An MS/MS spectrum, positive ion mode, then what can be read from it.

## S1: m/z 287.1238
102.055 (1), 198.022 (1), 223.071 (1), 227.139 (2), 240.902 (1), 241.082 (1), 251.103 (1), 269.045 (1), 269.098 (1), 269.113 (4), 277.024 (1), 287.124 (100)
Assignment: Best ion formula, uncertain: C12H19N2O6+. (p = 0.63). Collision energy 15.
Chance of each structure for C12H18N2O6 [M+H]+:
O=[N+]([O-])c1cc(OCC(O)CO)ccc1NCCCO (in silico) (0.13)
not listed (0.87)
Fragment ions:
102.055: C4H8NO2+ (loss of C8H11NO4)
223.071: C10H11N2O4+ (loss of C2H8O2)
241.082: C10H13N2O5+ (loss of C2H6O)
251.103: C12H15N2O4+ (loss of 2 H2O)
269.113: C12H17N2O5+ (loss of H2O)
287.124: C12H19N2O6+ (precursor)

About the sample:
Source given for the study: Homo sapiens
Data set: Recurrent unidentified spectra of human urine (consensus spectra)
